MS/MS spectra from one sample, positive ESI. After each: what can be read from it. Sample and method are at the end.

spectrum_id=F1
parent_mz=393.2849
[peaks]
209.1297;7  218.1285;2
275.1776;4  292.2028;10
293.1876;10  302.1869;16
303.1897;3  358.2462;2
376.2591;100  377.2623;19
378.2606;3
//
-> Mass differences fit NH3 to 376.2591. Fragments: 376.2591 C21H34N3O3+, 292.2028 C16H26N3O2+. [M+NH4]+ of C21H33N3O3; best candidate, uncertain: CC(C)(C)C(=O)Nc1cc(NC(=O)C(C)(C)C)cc(NC(=O)C(C)(C)C)c1. Likely class: Benzene and substituted derivatives. (p = 0.67). Retention time: 312 s.
Possible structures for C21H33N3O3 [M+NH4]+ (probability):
  CC(C)(C)C(=O)Nc1cc(NC(=O)C(C)(C)C)cc(NC(=O)C(C)(C)C)c1, p=0.67
  N-[3,5-bis(2-methylbutanoylamino)phenyl]-2-methylbutanamide, CCC(C)C(=O)Nc1cc(NC(=O)C(C)CC)cc(NC(=O)C(C)CC)c1, p=0.05
  something else, p=0.28

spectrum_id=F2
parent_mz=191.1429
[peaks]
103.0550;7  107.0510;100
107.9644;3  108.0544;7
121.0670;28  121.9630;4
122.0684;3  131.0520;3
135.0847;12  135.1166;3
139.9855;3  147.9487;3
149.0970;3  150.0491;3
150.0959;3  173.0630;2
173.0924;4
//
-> Best ion formula, uncertain: C13H19O+. This ion alone may not settle the call. Much of the strong signal is not assigned to this ion. Retention time: 318 s.

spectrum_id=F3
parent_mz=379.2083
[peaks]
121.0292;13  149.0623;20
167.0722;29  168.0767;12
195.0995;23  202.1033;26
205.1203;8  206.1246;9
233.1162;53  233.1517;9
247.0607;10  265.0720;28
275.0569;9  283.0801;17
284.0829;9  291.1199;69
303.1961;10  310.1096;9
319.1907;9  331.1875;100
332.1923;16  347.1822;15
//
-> Mass differences fit CH4O to 347.1822. No formula scored well. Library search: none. Retention time: 321 s.

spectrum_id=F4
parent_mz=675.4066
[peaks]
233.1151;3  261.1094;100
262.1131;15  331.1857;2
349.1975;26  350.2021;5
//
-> Best ion formula, uncertain: C36H60NaO10+. (p = 0.87). Retention time: 321 s.

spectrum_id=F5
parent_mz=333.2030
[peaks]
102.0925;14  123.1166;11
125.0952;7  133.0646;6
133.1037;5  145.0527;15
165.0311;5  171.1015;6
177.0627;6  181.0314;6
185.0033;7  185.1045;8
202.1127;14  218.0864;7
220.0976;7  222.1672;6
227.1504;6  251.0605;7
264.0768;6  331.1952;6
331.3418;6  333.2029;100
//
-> The ion is C18H30NaO4+. This ion alone may not settle the call. Retention time: 308 s.

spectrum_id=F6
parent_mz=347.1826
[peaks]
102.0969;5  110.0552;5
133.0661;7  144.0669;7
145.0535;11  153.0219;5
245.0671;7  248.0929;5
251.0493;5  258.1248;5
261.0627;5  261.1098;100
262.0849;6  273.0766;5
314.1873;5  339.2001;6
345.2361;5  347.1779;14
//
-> Best ion formula, uncertain: C18H28NaO5+. This ion alone may not settle the call. (p = 0.78). Retention time: 317 s.

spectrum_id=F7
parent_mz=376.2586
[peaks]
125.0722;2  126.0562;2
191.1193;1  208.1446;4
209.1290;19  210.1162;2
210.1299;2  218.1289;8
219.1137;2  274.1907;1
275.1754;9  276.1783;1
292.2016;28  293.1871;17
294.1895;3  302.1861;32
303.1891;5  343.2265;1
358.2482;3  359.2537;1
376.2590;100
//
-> Mass differences fit H2O to 358.2482. Assigned ions: 302.1861 C17H24N3O2+, 292.2016 C16H26N3O2+, 209.1290 C11H17N2O2+. Likely CC(C)(C)C(=O)Nc1cc(NC(=O)C(C)(C)C)cc(NC(=O)C(C)(C)C)c1 (C21H33N3O3, [M+H]+). Likely class: Benzene and substituted derivatives. (p = 0.71). Retention time: 311 s.
Possible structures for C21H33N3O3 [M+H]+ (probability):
  CC(C)(C)C(=O)Nc1cc(NC(=O)C(C)(C)C)cc(NC(=O)C(C)(C)C)c1, p=0.71
  something else, p=0.29

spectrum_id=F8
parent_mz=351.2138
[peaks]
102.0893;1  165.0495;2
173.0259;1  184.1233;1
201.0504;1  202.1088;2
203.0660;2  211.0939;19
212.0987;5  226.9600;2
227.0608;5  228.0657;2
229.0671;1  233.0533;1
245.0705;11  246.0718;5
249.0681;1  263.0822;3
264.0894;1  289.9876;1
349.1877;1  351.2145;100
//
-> The ion is C18H32NaO5+. This scan alone may not settle the call. Retention time: 314 s.

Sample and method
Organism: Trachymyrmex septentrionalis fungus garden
MS platform: maXis
Study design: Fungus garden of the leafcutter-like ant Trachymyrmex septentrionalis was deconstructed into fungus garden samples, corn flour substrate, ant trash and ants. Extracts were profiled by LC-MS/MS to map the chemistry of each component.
Sample: extract: dichloromethane:methanol 2:1; method: C18 reversed phase, ESI positive, maXis Q-TOF; material: fungus garden
Data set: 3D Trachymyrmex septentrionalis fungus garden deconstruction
